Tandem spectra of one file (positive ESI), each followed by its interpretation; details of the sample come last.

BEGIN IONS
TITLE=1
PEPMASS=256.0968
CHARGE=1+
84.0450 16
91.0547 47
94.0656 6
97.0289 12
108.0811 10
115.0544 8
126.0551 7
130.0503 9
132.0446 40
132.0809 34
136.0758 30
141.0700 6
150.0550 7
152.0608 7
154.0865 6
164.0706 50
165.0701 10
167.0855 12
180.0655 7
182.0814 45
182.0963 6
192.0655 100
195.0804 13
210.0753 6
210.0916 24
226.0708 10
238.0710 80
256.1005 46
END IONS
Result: Ion C15H14NO3+, likely [M+H]+ of C15H13NO3; structure open. Observed at 6.6 min.
Peaks:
84.0450 C4H6NO+
91.0547 C7H7+
94.0656 C6H8N+
97.0289 C5H5O2+
108.0811 C7H10N+
115.0544 C9H7+
126.0551 C6H8NO2+
130.0503 C5H8NO3+
132.0446 C8H6NO+
132.0809 C9H10N+
136.0758 C8H10NO+
141.0700 C11H9+
150.0550 C8H8NO2+
164.0706 C9H10NO2+
165.0701 C13H9+
167.0855 C13H11+
180.0655 C9H10NO3+
182.0963 C13H12N+
192.0655 C10H10NO3+
195.0804 C14H11O+
210.0916 C14H12NO+
Ranked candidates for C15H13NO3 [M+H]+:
Amfenac, Nc1c(CC(=O)O)cccc1C(=O)c1ccccc1, p=16%
none of these, p=84%

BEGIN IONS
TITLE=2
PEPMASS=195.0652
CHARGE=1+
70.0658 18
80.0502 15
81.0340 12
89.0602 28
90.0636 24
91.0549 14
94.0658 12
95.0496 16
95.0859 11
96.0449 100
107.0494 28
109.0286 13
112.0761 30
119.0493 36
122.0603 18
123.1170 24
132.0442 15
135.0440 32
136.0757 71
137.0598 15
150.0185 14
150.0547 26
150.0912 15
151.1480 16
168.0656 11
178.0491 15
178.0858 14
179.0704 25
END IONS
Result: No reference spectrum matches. Formula: undetermined. Losses from the precursor: C2H4O2 to 135.0440. Fragments with one fitting formula: 150.0185 C7H4NO3+, 132.0442 C8H6NO+, 122.0603 C7H8NO+, 109.0286 C6H5O2+, 107.0494 C7H7O+, 95.0496 C6H7O+, 91.0549 C7H7+, 89.0602 C4H9O2+, 81.0340 C5H5O+. Observed at 6.6 min.

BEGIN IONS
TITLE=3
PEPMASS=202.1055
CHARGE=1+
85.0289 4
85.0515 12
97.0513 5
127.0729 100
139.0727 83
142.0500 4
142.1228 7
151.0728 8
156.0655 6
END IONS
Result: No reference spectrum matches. Formula: undetermined. Losses from the precursor: C2H5NO2 to 127.0729. Fragments with one fitting formula: 156.0655 C7H10NO3+. Observed at 7.1 min.

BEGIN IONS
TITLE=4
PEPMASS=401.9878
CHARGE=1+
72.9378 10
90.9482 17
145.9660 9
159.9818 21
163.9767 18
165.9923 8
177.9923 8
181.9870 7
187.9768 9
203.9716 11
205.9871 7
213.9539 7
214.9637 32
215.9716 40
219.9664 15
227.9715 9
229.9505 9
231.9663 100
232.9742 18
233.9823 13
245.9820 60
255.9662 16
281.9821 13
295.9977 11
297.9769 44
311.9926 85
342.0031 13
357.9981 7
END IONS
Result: Reads as inorganic or metal-containing ion. Observed at 7.2 min.

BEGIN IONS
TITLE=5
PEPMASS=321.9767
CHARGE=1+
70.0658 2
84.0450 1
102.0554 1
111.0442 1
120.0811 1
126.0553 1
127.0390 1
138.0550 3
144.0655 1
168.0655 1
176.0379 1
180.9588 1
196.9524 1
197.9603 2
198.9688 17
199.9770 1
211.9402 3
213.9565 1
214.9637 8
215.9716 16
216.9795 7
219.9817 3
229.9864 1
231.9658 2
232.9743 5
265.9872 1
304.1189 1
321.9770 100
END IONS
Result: Reads as inorganic or metal-containing ion. Observed at 7.3 min.

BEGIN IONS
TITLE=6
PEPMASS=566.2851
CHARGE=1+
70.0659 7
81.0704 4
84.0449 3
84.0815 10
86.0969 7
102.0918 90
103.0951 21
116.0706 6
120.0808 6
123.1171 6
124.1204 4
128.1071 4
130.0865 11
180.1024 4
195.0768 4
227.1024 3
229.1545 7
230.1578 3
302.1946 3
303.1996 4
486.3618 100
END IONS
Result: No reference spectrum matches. Formula: undetermined. Fragments with one fitting formula: 130.0865 C6H12NO2+, 123.1171 C9H15+, 120.0808 C8H10N+, 116.0706 C5H10NO2+, 102.0918 C5H12NO+, 86.0969 C5H12N+. Observed at 7.5 min.

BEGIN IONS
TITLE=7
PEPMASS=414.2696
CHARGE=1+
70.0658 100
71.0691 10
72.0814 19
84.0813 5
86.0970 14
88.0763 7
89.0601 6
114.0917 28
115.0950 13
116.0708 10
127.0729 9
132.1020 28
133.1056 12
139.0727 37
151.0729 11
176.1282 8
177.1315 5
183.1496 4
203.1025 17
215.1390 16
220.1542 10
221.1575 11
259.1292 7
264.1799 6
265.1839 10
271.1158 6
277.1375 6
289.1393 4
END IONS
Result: Ion formula probably C18H40NO9+. Observed at 7.5 min.
Peaks:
70.0658 C4H8N+
72.0814 C4H10N+
84.0813 C5H10N+
86.0970 C5H12N+
88.0763 C4H10NO+
89.0601 C4H9O2+
114.0917 C6H12NO+
116.0708 C5H10NO2+
132.1020 C6H14NO2+
176.1282 C8H18NO3+
220.1542 C10H22NO4+
Ranked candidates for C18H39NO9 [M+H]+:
OCCOCCNCCOCCOCCOCCOCCOCCOCCO, p=25%
NCCOCCOCCOCCOCCOCCOCCOCCOCCO, p=5%
none of these, p=70%

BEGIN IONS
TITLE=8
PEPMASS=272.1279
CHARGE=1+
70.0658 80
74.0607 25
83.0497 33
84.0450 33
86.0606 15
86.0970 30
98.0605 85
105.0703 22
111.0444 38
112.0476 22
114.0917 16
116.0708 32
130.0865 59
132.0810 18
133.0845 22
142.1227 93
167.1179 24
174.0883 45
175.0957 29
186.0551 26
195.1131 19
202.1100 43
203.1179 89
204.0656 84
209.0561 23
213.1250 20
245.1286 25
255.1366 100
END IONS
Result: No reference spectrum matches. Formula: undetermined. Losses from the precursor: C5H8 to 204.0656. Fragments with one fitting formula: 167.1179 C9H15N2O+, 132.0810 C9H10N+, 130.0865 C6H12NO2+, 116.0708 C5H10NO2+, 114.0917 C6H12NO+, 111.0444 C6H7O2+, 105.0703 C8H9+, 98.0605 C5H8NO+, 86.0970 C5H12N+, 86.0606 C4H8NO+, 84.0450 C4H6NO+, 83.0497 C5H7O+. Observed at 7.5 min.

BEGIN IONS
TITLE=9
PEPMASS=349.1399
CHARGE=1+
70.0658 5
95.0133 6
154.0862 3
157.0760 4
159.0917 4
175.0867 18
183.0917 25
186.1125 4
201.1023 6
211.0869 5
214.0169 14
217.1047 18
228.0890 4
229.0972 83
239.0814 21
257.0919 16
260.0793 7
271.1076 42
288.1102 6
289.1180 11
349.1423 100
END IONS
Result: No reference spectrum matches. Formula candidates: C17H21N2O6+ (82% of fragment height). Fragments with one fitting formula: 159.0917 C10H11N2+, 95.0133 C5H3O2+. Observed at 7.6 min.

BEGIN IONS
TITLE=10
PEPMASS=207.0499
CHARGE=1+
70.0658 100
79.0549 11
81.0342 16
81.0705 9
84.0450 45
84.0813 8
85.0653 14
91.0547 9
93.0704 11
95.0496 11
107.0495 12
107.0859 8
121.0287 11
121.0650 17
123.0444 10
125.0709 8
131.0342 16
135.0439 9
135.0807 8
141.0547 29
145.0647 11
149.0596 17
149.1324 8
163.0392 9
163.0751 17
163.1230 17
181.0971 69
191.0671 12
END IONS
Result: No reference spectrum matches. Formula: undetermined. Fragments with one fitting formula: 141.0547 C7H9O3+, 131.0342 C5H7O4+, 95.0496 C6H7O+, 93.0704 C7H9+, 91.0547 C7H7+, 84.0450 C4H6NO+, 81.0705 C6H9+. Observed at 7.6 min.

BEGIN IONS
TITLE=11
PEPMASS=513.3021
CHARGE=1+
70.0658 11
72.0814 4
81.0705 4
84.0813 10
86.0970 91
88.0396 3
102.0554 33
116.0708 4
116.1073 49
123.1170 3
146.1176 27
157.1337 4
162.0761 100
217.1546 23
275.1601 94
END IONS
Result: Ion formula probably C23H41N6O7+. The call may need more than this one scan. Observed at 7.7 min.
Peaks:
70.0658 C4H8N+
81.0705 C6H9+
84.0813 C5H10N+
86.0970 C5H12N+
102.0554 C4H8NO2+
116.1073 C6H14NO+
146.1176 C7H16NO2+
157.1337 C8H17N2O+
162.0761 C6H12NO4+
217.1546 C10H21N2O3+
275.1601 C12H23N2O5+

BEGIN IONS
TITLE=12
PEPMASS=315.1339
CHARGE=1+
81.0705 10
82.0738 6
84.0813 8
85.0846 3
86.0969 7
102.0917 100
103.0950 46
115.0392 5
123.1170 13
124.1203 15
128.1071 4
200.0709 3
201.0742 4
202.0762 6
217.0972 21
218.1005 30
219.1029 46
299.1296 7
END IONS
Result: Ion C17H19N2O4+, likely [M+H]+ of C17H18N2O4; structure open. Observed at 7.7 min.
Peaks:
81.0705 C6H9+
84.0813 C5H10N+
86.0969 C5H12N+
102.0917 C5H12NO+
115.0392 C5H7O3+
123.1170 C9H15+
217.0972 C12H13N2O2+
219.1029 C13H15O3+
Ranked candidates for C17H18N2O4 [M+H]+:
O=C(NCC1CCCO1)c1c(O)c2cccc3c2n(c1=O)CC3, p=19%
O=C(NCC1CCCO1)c1c(O)n2c3c(cccc3c1=O)CC2, p=19%
none of these, p=62%

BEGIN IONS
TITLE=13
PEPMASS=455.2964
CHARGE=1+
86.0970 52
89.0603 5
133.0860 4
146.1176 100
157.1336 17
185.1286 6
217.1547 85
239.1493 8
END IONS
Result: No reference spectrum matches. Formula candidates: C20H43N2O9+ (94% of fragment height). Under C20H43N2O9+: main product ions: 239.1493 C10H23O6+, 217.1547 C10H21N2O3+, 185.1286 C9H17N2O2+, 157.1336 C8H17N2O+, 146.1176 C7H16NO2+, 89.0603 C4H9O2+, 86.0970 C5H12N+. Observed at 7.7 min.

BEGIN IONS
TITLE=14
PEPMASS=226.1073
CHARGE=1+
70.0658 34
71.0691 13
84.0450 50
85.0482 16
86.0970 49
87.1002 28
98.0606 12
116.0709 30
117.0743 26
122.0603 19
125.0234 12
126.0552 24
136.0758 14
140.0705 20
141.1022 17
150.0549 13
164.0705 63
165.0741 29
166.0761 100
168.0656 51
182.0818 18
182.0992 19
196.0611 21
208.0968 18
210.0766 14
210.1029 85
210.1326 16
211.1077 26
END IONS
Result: Composition C11H16NO4+; not identified further. This scan alone may not settle the call. Observed at 7.9 min.
Peaks:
70.0658 C4H8N+
84.0450 C4H6NO+
86.0970 C5H12N+
98.0606 C5H8NO+
116.0709 C5H10NO2+
122.0603 C7H8NO+
125.0234 C6H5O3+
126.0552 C6H8NO2+
136.0758 C8H10NO+
140.0705 C7H10NO2+
150.0549 C8H8NO2+
164.0705 C9H10NO2+
168.0656 C8H10NO3+
182.0818 C9H12NO3+
196.0611 C9H10NO4+
208.0968 C11H14NO3+
210.0766 C10H12NO4+

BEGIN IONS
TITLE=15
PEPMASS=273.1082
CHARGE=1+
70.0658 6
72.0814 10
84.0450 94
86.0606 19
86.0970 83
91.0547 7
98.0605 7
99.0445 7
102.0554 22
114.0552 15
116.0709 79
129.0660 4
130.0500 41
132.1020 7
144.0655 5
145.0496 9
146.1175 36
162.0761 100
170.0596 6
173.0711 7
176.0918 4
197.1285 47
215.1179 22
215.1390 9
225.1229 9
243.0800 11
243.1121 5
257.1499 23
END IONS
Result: Ion C11H17N2O6+, likely [M+H]+ of C11H16N2O6; structure open. Class: Carboxylic acids and derivatives. Observed at 7.9 min.
Peaks:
70.0658 C4H8N+
72.0814 C4H10N+
84.0450 C4H6NO+
86.0606 C4H8NO+
86.0970 C5H12N+
91.0547 C7H7+
98.0605 C5H8NO+
99.0445 C5H7O2+
102.0554 C4H8NO2+
114.0552 C5H8NO2+
116.0709 C5H10NO2+
129.0660 C5H9N2O2+
130.0500 C5H8NO3+
132.1020 C6H14NO2+
144.0655 C6H10NO3+
145.0496 C6H9O4+
162.0761 C6H12NO4+
173.0711 C10H9N2O+
176.0918 C7H14NO4+

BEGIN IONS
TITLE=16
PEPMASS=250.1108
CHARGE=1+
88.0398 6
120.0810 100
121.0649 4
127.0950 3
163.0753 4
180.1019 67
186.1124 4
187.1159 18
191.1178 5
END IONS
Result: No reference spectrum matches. Formula candidates: C10H20NO4S+ (82% of fragment height). Under C10H20NO4S+: fragment formulas: 186.1124 C9H16NO3+, 180.1019 C10H14NO2+, 120.0810 C8H10N+, 88.0398 C3H6NO2+. Observed at 7.9 min.

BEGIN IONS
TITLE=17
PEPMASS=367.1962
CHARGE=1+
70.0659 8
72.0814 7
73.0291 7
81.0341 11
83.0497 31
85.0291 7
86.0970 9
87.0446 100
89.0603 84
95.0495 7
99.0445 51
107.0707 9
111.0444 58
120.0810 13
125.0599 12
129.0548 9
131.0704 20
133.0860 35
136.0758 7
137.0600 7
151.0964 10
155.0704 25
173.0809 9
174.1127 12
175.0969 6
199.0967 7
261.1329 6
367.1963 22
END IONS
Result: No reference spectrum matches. Formula candidates: C16H31O9+ (79% of fragment height). Top candidate: [M+H]+ of C16H30O9. Under C16H31O9+: fragments: 261.1329 C12H21O6+, 199.0967 C10H15O4+, 175.0969 C8H15O4+, 173.0809 C8H13O4+, 155.0704 C8H11O3+, 151.0964 C6H15O4+, 137.0600 C8H9O2+, 133.0860 C6H13O3+, 131.0704 C6H11O3+, 129.0548 C6H9O3+, 125.0599 C7H9O2+, 111.0444 C6H7O2+, 107.0707 C4H11O3+, 99.0445 C5H7O2+, 95.0495 C6H7O+, 89.0603 C4H9O2+, 87.0446 C4H7O2+, 85.0291 C4H5O2+, 83.0497 C5H7O+, 81.0341 C5H5O+, 73.0291 C3H5O2+. Observed at 8.0 min.

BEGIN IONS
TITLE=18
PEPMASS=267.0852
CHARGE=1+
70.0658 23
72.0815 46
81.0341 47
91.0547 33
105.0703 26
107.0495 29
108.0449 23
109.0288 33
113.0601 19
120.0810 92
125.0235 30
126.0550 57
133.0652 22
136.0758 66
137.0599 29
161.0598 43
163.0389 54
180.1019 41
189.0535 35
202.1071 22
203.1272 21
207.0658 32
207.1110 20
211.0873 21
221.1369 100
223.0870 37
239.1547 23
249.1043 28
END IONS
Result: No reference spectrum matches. Formula: undetermined. Fragments with one fitting formula: 137.0599 C8H9O2+, 136.0758 C8H10NO+, 126.0550 C6H8NO2+, 125.0235 C6H5O3+, 120.0810 C8H10N+, 113.0601 C6H9O2+, 109.0288 C6H5O2+, 108.0449 C6H6NO+, 107.0495 C7H7O+, 105.0703 C8H9+, 91.0547 C7H7+, 81.0341 C5H5O+. Observed at 8.0 min.

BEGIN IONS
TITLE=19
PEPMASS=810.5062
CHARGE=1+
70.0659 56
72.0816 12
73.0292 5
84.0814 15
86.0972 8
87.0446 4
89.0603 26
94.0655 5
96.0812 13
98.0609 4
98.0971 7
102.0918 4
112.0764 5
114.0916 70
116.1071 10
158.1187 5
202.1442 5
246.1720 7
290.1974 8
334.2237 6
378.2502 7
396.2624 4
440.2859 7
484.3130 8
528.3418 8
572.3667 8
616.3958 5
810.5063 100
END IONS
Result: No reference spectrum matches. Formula: undetermined. Fragments with one fitting formula: 116.1071 C6H14NO+, 114.0916 C6H12NO+, 102.0918 C5H12NO+, 98.0971 C6H12N+, 96.0812 C6H10N+, 94.0655 C6H8N+, 89.0603 C4H9O2+, 87.0446 C4H7O2+, 84.0814 C5H10N+. Observed at 8.0 min.

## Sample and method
Instrument: Q Exactive
Run details: extract: methanol; run type: medium control
Study: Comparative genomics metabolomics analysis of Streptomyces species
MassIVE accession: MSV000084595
